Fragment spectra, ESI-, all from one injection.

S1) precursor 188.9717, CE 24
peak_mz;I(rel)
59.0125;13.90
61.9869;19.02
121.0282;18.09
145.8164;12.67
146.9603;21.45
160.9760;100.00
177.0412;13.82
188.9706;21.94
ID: Precursor loses CO to 160.9760, C2H2O to 146.9603. Retention time: 8.2 min.

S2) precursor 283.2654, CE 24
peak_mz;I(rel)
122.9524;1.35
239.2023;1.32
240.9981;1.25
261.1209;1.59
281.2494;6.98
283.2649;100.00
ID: Likely formula C18H36O2 ([M-H]-, ion C18H35O2-). Retention time: 8.3 min.

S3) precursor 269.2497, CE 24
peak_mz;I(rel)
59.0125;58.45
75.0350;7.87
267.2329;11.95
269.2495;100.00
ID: Composition C17H33O2-; not identified further. The spectrum may be mixed. Retention time: 8.3 min.

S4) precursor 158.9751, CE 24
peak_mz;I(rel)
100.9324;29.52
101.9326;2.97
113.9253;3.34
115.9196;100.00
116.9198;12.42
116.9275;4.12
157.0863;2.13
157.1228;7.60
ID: Reads as inorganic or metal-containing ion. Estimated probability 0.80. Retention time: 8.3 min.

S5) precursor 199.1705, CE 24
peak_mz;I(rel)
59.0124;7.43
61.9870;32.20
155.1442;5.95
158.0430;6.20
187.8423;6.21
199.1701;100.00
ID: Reads as inorganic or metal-containing ion. A better scan would help confirm this. Estimated probability 0.78. Retention time: 8.3 min.

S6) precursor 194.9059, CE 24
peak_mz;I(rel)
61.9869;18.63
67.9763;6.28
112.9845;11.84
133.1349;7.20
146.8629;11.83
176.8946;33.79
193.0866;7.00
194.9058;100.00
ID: Reads as inorganic or metal-containing ion. Estimated probability 0.80. Retention time: 8.3 min.

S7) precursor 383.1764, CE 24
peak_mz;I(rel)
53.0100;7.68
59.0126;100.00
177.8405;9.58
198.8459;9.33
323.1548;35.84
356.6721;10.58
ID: Best ion formula, uncertain: C16H31O8S-. Retention time: 8.3 min.

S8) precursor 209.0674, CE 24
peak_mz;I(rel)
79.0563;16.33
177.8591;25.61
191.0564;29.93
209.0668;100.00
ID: Best ion formula, uncertain: C7H13O7-. A better scan would help confirm this. Estimated probability 0.74. Retention time: 8.3 min.
Assigned peaks: m/z 79.0563 C6H7- | m/z 191.0564 C7H11O6- (loss of H2O) | m/z 209.0668 precursor

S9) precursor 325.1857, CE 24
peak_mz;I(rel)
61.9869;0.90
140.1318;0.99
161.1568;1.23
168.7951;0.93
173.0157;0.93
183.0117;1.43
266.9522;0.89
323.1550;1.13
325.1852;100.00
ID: Best ion formula, uncertain: C18H29O3S-. A better scan would help confirm this. Retention time: 8.3 min.

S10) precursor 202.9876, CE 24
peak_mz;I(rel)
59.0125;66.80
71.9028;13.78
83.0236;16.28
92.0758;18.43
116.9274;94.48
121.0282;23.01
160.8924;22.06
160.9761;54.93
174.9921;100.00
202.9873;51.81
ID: Precursor loses CO to 174.9921, C2H2O to 160.9761. Retention time: 8.3 min.

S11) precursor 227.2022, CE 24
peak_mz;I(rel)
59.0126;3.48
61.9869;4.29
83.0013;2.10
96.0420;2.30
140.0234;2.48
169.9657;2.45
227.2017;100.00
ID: Composition C14H27O2-; not identified further. A better scan would help confirm this. Retention time: 8.4 min.

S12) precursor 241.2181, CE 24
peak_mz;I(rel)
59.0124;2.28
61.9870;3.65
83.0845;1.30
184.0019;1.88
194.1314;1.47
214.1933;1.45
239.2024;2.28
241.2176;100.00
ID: Best ion formula, uncertain: C15H29O2-. A better scan would help confirm this. Retention time: 8.4 min.

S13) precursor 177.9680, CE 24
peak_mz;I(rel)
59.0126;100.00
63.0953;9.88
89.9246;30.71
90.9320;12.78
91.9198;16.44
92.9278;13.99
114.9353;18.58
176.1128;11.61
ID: Reads as inorganic or metal-containing ion. Estimated probability 0.80. Retention time: 8.4 min.

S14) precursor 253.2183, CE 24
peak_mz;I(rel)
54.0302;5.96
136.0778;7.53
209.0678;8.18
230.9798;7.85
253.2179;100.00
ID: Best ion formula, uncertain: C16H29O2-. Retention time: 8.4 min.

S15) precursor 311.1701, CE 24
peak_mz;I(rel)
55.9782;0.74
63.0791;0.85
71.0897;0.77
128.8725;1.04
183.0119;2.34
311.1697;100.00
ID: [M-H]- of C17H28O3S; a weak lead is C11-LAS, CCCCCCC(CCCC)c1ccc(S(=O)(=O)O)cc1 or something close to it. Retention time: 8.4 min.

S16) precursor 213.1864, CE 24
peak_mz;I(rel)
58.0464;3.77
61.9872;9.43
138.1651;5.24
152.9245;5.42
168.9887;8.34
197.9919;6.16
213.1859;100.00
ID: Best ion formula, uncertain: C13H25O2-. Retention time: 8.4 min.

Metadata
Organism or sample type: Homo sapiens
Acquired on: Thermo Q Exactive Orbitrap
Preparation in this study: Cells extracted with cold methanol (2e6 cells/mL), 30 min at -20C, clarified by centrifugation. Reversed-phase UPLC HSS T3, Q Exactive Orbitrap, top10 DDA, positive and negative modes; LipidSearch.
Material: cultured cells
Strain: mobilized peripheral blood CD34+ cells
Sample metadata: chromatography: Reversed phase; ACQUITY UPLC HSS T3 (150 x 2.1mm,1.8um); group: mPB-CD34+
Study: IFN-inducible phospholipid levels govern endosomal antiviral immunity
